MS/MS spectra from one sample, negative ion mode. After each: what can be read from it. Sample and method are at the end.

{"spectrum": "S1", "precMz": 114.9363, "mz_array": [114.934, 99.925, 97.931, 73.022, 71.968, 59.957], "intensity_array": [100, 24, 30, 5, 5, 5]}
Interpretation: Likely inorganic or metal-containing ion. (p = 0.65).

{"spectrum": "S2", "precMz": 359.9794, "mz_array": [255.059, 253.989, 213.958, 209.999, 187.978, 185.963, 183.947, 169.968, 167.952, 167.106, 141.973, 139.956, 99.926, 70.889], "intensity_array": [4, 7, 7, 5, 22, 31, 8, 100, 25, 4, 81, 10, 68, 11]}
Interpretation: Likely inorganic or metal-containing ion. (p = 0.65).

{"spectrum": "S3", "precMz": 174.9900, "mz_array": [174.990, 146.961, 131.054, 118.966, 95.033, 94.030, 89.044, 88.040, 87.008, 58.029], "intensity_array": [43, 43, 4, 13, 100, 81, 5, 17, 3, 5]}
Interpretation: Losses from the precursor: SO3 to 95.033. Low-mass fragments fit 94.030 C5H4NO-. Formula: undetermined. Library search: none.

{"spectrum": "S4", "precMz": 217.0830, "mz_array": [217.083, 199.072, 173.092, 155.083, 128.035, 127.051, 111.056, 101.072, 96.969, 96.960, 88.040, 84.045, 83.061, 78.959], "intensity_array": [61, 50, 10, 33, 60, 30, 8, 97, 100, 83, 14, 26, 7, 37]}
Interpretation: C8H13N2O5-; most likely C8H14N2O5 as [M-H]-. No structure assigned. Likely class: Carboxylic acids and derivatives. (p = 0.96).
Ranked candidates for C8H14N2O5 [M-H]-: Alanine glutamate, CC(N)C(=O)NC(CCC(=O)O)C(=O)O, p=0.22; r-glutamyl alanine, CC(NC(=O)C(N)CCC(=O)O)C(=O)O, p=0.09; CC(NC(=O)CCC(N)C(=O)O)C(=O)O, p=0.03; other, p=0.66
Peak assignments: 83.061 C4H7N2-; 84.045 C4H6NO-; 88.040 C3H6NO2-; 101.072 C4H9N2O-; 111.056 C5H7N2O-; 127.051 C5H7N2O2-; 128.035 C5H6NO3-; 155.083 C7H11N2O2-; 173.092 C7H13N2O3-; 199.072 C8H11N2O4-; 217.083 C8H13N2O5- (precursor)

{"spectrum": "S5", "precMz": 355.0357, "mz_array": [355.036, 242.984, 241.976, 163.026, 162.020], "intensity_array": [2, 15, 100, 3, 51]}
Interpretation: Likely inorganic or metal-containing ion. (p = 0.80).

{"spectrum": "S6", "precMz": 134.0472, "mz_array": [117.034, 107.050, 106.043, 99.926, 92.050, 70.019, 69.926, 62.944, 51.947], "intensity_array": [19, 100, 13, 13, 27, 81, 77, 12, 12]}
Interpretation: Low-mass fragments fit 92.050 C6H6N-. Formula: undetermined. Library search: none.

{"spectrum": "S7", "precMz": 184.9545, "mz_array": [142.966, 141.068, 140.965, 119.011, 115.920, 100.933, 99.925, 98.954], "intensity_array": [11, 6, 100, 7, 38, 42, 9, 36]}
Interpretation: Likely inorganic or metal-containing ion. (p = 0.80).

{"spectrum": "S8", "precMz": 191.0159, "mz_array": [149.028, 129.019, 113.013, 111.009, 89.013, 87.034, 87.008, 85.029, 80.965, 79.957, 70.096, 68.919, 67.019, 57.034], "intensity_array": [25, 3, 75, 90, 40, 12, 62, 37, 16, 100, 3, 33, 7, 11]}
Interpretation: Low-mass fragments fit 67.019 C4H3O-. Formula: undetermined. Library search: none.

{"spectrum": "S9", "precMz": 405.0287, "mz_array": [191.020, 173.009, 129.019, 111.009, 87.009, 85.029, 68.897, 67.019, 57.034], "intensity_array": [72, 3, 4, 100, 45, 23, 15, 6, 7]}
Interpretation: Candidate ion formulas, none certain: C18H13O9S- (80% of fragment height). The first would be C18H14O9S as [M-H]-. Assuming C18H13O9S-: fragments: 191.020 C6H7O7-, 111.009 C5H3O3-, 87.009 C3H3O3-, 85.029 C4H5O2-, 67.019 C4H3O-, 57.034 C3H5O-. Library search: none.

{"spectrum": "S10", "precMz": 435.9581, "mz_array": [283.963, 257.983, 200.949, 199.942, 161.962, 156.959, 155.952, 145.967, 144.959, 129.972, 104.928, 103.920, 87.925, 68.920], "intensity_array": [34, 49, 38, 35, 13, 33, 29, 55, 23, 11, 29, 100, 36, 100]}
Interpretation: Likely inorganic or metal-containing ion. (p = 0.65).

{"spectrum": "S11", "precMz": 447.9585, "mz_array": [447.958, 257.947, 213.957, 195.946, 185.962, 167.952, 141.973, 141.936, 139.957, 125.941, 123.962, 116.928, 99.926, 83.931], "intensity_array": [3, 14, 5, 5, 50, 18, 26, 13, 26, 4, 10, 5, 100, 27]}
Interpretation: Likely inorganic or metal-containing ion. (p = 0.80).

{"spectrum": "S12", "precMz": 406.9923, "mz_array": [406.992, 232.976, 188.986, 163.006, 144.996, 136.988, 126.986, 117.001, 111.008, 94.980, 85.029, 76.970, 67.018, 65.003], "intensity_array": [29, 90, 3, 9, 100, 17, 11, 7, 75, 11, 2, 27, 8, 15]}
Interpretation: Low-mass fragments fit 111.008 C5H3O3-, 67.018 C4H3O-. Candidate ion formulas, none certain: C13H11O13S- (79% of fragment height). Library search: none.

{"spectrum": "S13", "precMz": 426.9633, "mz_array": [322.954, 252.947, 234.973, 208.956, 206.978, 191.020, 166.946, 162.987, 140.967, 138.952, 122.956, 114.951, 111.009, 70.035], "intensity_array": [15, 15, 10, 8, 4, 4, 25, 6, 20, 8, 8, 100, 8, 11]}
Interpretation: Likely inorganic or metal-containing ion. (p = 0.65).

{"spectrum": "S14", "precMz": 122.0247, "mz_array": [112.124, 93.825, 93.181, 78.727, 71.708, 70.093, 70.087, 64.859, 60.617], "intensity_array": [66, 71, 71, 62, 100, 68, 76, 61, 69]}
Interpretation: C6H4NO2-; most likely C6H5NO2 as [M-H]-. No structure assigned. Much of the strong signal is not assigned to this ion.

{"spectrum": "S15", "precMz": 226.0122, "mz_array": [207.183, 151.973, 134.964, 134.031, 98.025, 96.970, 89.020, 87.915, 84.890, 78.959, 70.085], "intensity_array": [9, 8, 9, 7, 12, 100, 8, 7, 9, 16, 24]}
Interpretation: C5H9NO7P-; most likely C5H10NO7P as [M-H]-. No structure assigned. (p = 0.90).
Ranked candidates for C5H10NO7P [M-H]-: gamma-Glutamyl phosphate, NC(CCC(=O)OP(=O)(O)O)C(=O)O, p=0.20; 3-[acetyloxy(hydroxy)phosphoryl]oxy-2-aminopropanoic acid, CC(=O)OP(=O)(O)OCC(N)C(=O)O, p=0.07; alpha-glutamyl phosphate, NC(CCC(=O)O)C(=O)OP(=O)(O)O, p=0.05; other, p=0.68
Peak assignments: 78.959 O3P-; 96.970 H2O4P-; 98.025 C4H4NO2-

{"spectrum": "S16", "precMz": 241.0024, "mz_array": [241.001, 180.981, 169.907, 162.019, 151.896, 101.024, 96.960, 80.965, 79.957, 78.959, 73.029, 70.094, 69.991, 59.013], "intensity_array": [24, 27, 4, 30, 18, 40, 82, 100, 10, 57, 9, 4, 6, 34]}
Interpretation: Ion formula probably C6H9O8S-. (p = 0.80).
Peak assignments: 59.013 C2H3O2-; 73.029 C3H5O2-; 80.965 HO3S-; 96.960 HO4S-; 101.024 C4H5O3-; 180.981 C4H5O6S-; 241.001 C6H9O8S- (precursor)

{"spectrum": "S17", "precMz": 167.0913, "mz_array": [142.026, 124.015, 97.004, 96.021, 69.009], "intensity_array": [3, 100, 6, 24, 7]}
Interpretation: Formula: undetermined. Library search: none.

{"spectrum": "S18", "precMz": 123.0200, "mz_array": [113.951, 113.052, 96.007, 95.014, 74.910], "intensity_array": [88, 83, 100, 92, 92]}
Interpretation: C5H3N2O2-; most likely C5H4N2O2 as [M-H]-. No structure assigned. Much of the strong signal is not assigned to this ion.

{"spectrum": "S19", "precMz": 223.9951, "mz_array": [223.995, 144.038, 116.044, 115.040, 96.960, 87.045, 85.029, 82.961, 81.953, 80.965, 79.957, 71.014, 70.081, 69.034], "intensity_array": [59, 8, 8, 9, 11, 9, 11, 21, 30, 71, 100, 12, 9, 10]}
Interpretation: Low-mass fragments fit 115.040 C5H7O3-, 87.045 C4H7O2-, 85.029 C4H5O2-, 71.014 C3H3O2-, 69.034 C4H5O-. Formula: undetermined. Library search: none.

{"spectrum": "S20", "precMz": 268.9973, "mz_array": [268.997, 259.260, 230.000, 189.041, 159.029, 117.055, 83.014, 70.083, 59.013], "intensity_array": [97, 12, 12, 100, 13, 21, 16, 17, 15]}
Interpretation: Losses from the precursor: SO3 to 189.041. Candidate ion formulas, none certain: C7H9O9S- (60% of fragment height). The first would be C7H10O9S as [M-H]-. Assuming C7H9O9S-: fragments: 189.041 C7H9O6-, 159.029 C6H7O5-, 117.055 C5H9O3-, 83.014 C4H3O2-, 59.013 C2H3O2-. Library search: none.

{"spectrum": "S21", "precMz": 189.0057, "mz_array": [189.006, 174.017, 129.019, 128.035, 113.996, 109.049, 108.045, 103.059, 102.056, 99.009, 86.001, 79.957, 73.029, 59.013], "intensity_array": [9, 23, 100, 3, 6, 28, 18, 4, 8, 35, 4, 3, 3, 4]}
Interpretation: Losses from the precursor: SO3 to 109.049. Low-mass fragments fit 129.019 C5H5O4-, 108.045 C6H6NO-, 99.009 C4H3O3-. Formula: undetermined. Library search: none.

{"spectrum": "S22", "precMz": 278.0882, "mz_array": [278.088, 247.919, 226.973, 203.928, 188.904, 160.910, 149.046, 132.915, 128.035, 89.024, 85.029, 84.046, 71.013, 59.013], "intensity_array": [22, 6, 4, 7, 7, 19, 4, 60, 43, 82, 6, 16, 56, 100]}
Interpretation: C10H16NO8-; most likely C10H17NO8 as [M-H]-. No structure assigned. (p = 0.70).
Peak assignments: 59.013 C2H3O2-; 71.013 C3H3O2-; 84.046 C4H6NO-; 85.029 C4H5O2-; 89.024 C3H5O3-; 128.035 C5H6NO3-; 149.046 C5H9O5-; 278.088 C10H16NO8- (precursor)

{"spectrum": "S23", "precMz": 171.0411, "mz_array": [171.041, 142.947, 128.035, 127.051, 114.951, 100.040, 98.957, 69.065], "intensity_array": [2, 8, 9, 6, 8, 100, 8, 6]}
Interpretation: Tentatively hydantoin-5-propionic acid, O=C(O)CCC1NC(=O)NC1=O (C6H8N2O4, [M-H]-). (p = 0.67).
Ranked candidates for C6H8N2O4 [M-H]-: hydantoin-5-propionic acid, O=C(O)CCC1NC(=O)NC1=O, p=0.67; 2-(4-methyl-2,5-dioxoimidazolidin-4-yl)acetic acid, CC1(CC(=O)O)NC(=O)NC1=O, p=0.04; other, p=0.29
Peak assignments: 100.040 C4H6NO2-; 127.051 C5H7N2O2-; 128.035 C5H6NO3-; 171.041 C6H7N2O4- (precursor)

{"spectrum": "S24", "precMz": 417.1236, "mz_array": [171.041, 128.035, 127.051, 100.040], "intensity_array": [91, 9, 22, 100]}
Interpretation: Candidate ion formulas, none certain: C19H21N4O5S- (75% of fragment height). The first would be C19H22N4O5S as [M-H]-. Assuming C19H21N4O5S-: assigned ions: 171.041 C6H7N2O4-, 128.035 C5H6NO3-, 127.051 C5H7N2O2-, 100.040 C4H6NO2-. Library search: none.

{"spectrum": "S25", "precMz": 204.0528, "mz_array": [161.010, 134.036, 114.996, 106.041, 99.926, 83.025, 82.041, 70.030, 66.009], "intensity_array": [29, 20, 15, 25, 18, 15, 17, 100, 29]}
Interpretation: Ion formula probably C8H6N5O2-.

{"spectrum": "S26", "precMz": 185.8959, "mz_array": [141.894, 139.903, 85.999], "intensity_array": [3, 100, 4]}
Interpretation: Likely inorganic or metal-containing ion. (p = 0.65).

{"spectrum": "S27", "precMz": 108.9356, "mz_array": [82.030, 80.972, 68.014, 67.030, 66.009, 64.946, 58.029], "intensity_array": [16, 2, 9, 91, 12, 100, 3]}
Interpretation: Losses from the precursor: CO2 to 64.946. Formula: undetermined. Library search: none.

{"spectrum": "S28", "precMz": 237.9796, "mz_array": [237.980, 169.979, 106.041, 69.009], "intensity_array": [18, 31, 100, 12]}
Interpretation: Formula: undetermined. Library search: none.

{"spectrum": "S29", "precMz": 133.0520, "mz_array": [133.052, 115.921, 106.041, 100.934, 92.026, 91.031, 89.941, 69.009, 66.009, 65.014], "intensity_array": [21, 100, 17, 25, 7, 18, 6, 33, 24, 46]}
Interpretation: Composition C6H5N4-; not identified further.
